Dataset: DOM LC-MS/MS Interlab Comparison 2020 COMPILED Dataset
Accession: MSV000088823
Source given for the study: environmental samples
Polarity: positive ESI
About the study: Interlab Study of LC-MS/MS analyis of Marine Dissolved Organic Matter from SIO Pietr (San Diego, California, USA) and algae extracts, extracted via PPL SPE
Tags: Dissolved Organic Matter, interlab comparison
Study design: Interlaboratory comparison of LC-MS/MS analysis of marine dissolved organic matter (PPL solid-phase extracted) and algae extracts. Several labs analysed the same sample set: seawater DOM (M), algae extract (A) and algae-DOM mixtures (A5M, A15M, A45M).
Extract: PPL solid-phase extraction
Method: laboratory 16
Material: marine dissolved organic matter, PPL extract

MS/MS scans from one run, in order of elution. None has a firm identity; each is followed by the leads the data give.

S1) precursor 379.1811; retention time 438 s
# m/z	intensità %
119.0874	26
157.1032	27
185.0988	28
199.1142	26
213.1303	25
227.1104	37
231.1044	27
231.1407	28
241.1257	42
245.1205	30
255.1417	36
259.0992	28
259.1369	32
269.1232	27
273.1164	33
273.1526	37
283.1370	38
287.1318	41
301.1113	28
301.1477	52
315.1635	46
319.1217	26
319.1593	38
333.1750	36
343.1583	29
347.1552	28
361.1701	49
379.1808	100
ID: Reads as calcium adduct ion (CaC16H34NO4Cl+). Estimated probability 0.53.

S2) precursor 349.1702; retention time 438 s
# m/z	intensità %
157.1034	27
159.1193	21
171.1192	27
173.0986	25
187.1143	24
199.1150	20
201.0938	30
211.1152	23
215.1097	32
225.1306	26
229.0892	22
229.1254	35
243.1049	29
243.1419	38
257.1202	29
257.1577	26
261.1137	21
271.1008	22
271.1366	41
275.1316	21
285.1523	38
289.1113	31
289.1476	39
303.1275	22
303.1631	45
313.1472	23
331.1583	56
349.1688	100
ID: Reads as calcium adduct ion (CaC13H31N3O3S+). Estimated probability 0.57.

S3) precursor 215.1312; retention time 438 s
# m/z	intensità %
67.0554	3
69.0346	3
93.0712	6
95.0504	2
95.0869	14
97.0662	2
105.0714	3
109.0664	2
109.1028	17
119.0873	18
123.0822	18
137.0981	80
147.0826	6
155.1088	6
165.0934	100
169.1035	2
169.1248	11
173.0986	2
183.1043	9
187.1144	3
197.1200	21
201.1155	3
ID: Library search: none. Formula: undetermined. Losses from the precursor: H2O to 197.1200, CH2O2 to 169.1248.

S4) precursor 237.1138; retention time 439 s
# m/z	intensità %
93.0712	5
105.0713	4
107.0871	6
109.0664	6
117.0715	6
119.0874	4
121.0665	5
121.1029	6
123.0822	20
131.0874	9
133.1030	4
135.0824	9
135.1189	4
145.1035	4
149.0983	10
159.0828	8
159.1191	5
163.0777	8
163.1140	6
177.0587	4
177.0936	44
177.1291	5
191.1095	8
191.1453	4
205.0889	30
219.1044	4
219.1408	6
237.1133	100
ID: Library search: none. Formula: undetermined. Losses from the precursor: C2H4O2 to 177.0936, C2H2O3 to 163.1140.

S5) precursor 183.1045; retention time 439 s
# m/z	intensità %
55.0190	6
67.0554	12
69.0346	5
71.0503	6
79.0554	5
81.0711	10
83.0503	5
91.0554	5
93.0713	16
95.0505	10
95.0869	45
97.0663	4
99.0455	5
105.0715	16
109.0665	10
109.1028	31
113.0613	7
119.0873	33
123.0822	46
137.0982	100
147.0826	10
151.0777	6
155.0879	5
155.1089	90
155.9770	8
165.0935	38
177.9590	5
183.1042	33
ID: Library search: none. Formula: undetermined. Losses from the precursor: H2O to 165.0935, CO to 155.1089, CH2O2 to 137.0982, C2H4O2 to 123.0822.

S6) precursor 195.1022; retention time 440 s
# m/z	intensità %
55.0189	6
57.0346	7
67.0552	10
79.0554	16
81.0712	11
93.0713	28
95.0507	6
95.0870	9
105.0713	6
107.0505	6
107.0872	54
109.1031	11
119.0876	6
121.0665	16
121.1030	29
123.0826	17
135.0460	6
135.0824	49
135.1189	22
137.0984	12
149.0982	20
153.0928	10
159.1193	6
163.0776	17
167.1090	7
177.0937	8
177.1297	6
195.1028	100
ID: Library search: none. Formula: undetermined. Losses from the precursor: C2H2O to 153.0928, C2H2O3 to 121.1030, C3H2O3 to 109.1031.

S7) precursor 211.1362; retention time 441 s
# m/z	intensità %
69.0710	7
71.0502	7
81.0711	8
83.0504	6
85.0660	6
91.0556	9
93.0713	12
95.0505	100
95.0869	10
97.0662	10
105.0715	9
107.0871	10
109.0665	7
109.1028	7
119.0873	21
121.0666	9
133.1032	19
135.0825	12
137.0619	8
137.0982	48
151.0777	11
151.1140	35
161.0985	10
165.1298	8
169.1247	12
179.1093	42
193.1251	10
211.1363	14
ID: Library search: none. Formula: undetermined. Losses from the precursor: H2O to 193.1251, CH4O to 179.1093, C2H2O to 169.1247, C2H4O2 to 151.1140.

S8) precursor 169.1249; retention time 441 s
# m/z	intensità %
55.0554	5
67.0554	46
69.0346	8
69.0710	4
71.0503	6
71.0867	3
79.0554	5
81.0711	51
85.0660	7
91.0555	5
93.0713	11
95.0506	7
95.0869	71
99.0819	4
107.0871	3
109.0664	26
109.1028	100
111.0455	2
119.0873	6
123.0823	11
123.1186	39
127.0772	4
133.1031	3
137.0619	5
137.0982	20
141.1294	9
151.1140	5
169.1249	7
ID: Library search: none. Formula: undetermined. Losses from the precursor: CH4O to 137.0982, CH2O2 to 123.1186, C2H6O to 123.0823, C2H4O2 to 109.1028.

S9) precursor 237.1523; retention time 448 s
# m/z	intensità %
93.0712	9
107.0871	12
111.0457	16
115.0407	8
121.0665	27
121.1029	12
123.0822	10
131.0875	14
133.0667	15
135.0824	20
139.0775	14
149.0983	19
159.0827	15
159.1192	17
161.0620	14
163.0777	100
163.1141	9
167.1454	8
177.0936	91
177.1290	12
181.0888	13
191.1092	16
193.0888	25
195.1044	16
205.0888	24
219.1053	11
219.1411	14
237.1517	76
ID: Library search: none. Formula: undetermined. Losses from the precursor: H2O to 219.1411, C3H6 to 195.1044, C2H6O to 191.1092, C4H8 to 181.0888.

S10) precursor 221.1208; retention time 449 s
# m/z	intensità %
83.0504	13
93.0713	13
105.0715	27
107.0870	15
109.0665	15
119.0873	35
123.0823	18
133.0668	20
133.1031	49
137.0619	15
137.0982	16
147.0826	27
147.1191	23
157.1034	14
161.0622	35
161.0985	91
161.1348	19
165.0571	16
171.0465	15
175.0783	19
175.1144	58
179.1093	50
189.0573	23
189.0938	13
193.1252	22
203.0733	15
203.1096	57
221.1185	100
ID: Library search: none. Formula: undetermined. Losses from the precursor: H2O to 203.1096, C2H2O to 179.1093, CH2O2 to 175.1144, C2H4O2 to 161.0985.

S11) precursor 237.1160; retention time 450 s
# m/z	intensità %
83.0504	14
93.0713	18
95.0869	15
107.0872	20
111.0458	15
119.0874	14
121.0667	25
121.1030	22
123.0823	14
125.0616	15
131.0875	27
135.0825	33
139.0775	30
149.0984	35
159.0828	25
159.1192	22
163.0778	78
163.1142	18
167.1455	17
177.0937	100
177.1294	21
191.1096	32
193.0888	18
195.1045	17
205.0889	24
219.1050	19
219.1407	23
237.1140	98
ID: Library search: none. Formula: undetermined. Losses from the precursor: H2O to 219.1050, CH4O to 205.0889, CH2O2 to 191.1096, C2H4O2 to 177.0937.

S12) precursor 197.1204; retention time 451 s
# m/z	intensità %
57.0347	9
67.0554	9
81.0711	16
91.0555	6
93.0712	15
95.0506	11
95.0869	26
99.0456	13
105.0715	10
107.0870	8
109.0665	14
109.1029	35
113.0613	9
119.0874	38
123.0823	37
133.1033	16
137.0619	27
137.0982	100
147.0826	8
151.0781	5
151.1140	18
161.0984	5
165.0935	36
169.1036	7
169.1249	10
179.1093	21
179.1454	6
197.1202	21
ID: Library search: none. Formula: undetermined. Losses from the precursor: H2O to 179.1093, CH4O to 165.0935, CH2O2 to 151.1140, C2H4O2 to 137.0982.

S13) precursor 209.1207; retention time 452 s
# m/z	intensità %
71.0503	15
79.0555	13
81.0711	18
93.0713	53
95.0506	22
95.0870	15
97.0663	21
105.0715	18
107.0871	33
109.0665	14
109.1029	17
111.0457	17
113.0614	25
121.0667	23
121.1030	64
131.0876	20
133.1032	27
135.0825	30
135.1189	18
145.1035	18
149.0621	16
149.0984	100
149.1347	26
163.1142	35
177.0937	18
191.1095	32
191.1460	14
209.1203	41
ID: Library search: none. Formula: undetermined. Losses from the precursor: H2O to 191.1095, CH4O to 177.0937, CH2O2 to 163.1142, C2H4O2 to 149.0984.

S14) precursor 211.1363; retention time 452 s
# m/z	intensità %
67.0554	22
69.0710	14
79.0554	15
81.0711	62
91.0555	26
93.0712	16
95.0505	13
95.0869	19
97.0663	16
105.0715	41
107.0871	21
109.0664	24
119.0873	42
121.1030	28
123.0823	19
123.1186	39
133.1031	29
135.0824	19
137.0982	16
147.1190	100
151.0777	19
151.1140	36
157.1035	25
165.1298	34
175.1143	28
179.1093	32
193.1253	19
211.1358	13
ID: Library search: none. Formula: undetermined. Losses from the precursor: CH4O to 179.1093, 2 H2O to 175.1143, CH2O2 to 165.1298, C2H4O2 to 151.1140.

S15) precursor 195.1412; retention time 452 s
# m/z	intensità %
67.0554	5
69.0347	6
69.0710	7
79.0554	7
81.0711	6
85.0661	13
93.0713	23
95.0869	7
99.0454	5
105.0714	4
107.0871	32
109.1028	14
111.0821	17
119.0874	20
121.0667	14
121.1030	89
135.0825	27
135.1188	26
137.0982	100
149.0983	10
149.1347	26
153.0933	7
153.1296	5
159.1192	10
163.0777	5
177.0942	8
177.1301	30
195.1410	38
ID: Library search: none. Formula: undetermined. Losses from the precursor: H2O to 177.1301, CH2O2 to 149.1347, C2H6O to 149.0983, C2H4O2 to 135.1188.

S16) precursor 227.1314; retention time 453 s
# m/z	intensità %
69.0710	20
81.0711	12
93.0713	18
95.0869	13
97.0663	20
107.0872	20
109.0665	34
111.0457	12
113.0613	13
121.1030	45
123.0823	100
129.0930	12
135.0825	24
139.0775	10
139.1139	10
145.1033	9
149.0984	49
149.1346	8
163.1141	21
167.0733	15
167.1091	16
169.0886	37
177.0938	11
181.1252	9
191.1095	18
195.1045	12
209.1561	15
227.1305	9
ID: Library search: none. Formula: undetermined. Losses from the precursor: CH4O to 195.1045, 2 H2O to 191.1095, C2H4O2 to 167.1091.

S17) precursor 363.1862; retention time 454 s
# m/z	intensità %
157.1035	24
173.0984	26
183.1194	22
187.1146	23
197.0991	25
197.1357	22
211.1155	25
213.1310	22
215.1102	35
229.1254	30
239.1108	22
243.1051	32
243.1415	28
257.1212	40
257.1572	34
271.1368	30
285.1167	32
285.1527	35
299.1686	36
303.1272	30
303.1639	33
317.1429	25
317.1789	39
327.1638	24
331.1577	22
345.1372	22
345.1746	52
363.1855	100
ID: Reads as calcium adduct ion (CaC16H34NO3Cl+). Estimated probability 0.64.

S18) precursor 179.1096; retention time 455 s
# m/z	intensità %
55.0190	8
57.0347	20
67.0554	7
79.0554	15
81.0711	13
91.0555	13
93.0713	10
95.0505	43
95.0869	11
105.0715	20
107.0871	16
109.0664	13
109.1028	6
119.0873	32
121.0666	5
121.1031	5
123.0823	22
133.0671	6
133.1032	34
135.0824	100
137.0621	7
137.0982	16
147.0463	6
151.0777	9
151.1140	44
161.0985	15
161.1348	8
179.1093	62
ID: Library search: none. Formula: undetermined. Losses from the precursor: CO to 151.1140, C2H2O to 137.0982, CH2O2 to 133.1032, C2H4O2 to 119.0873.

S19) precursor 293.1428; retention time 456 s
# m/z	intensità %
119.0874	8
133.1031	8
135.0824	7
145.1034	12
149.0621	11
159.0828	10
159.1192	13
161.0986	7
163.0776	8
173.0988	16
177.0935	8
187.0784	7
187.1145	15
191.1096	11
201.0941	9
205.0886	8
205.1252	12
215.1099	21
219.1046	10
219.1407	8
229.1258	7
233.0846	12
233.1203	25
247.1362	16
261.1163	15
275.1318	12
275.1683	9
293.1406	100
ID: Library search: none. Formula: undetermined. Losses from the precursor: H2O to 275.1318, CH4O to 261.1163, CH2O2 to 247.1362, CH2O2 + H2O to 229.1258.
